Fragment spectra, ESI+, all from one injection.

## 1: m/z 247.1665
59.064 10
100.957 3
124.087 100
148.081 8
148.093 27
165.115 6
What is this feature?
Possibly a dimer of the ion at 124.087. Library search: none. Tentative formulas, best first: C12H19N6+, score 0.17. Small ions: 124.087 C6H10N3+. tR 34.9 min.

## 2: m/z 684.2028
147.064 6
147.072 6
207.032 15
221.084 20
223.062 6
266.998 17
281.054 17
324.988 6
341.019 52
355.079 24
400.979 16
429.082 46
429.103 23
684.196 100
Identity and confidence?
Reads as siloxane background ion. Confidence 0.95. tR 34.9 min.

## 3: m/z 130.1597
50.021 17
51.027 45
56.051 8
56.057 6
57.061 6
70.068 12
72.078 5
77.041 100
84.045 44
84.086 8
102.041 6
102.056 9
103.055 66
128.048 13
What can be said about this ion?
Composition C8H20N+; not identified further. tR 34.9 min.

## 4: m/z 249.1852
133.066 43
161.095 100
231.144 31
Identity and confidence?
Composition C16H25O2+; not identified further. This scan alone may not settle the call. tR 34.9 min.

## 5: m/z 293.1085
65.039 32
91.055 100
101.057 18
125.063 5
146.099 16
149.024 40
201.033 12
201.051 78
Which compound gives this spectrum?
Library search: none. No confident formula. Small ions: 91.055 C7H7+, 65.039 C5H5+. Often a marker: 91.055 (benzyl or tropylium); isomers are possible. tR 34.9 min.

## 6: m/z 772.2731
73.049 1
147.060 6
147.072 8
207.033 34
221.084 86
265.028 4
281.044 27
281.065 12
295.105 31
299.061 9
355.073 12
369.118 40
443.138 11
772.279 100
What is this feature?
Reads as siloxane background ion. Confidence 0.95. tR 34.9 min.

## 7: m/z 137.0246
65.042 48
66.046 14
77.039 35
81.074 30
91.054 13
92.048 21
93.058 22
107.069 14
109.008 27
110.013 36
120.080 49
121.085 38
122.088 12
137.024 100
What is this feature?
Ion formula probably C7H6NS+. The selected precursor is its M+1 isotope peak. tR 34.9 min.

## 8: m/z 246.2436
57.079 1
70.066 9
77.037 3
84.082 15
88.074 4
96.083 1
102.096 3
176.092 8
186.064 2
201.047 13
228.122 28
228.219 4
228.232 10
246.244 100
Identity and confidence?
Composition C14H32NO2+; not identified further. tR 34.9 min.

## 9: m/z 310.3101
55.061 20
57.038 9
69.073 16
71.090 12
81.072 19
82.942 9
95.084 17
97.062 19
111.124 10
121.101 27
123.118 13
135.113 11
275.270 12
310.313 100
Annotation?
Ion formula probably C20H40NO+. tR 35.0 min.

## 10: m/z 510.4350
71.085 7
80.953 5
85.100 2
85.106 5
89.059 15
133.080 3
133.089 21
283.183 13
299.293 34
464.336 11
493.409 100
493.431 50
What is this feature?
Ion formula probably C27H60NO7+. This spectrum alone may not be enough to confirm it. Confidence 0.65. tR 35.1 min.

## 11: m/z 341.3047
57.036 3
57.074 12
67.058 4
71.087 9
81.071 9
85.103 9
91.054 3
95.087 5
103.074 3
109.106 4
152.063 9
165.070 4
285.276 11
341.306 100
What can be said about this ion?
Composition C21H41O3+; not identified further. tR 35.4 min.

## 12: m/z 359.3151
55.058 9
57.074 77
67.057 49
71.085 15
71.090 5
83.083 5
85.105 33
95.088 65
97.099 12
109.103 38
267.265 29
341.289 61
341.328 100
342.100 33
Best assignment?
Composition C21H43O4+; not identified further. Much of the strong signal is not assigned to this ion. tR 35.4 min.

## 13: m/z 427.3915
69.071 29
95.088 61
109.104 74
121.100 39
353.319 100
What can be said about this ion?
Ion formula probably C30H51O+. This scan alone may not settle the call. tR 35.5 min.

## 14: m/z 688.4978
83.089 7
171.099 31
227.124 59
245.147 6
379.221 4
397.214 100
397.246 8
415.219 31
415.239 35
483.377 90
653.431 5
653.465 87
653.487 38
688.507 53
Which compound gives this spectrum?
Composition C37H70NO10+; not identified further. This scan alone may not settle the call. tR 35.6 min.

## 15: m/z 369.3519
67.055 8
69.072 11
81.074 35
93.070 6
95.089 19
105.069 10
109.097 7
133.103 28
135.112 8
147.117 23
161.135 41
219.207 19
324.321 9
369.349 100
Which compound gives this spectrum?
Composition C27H45+; not identified further. tR 36.0 min.

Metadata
Source given for the study: vinegar
Mass spectrometer: Agilent 5977B,  TripleTOF5600
Material: commercial vinegar
Study: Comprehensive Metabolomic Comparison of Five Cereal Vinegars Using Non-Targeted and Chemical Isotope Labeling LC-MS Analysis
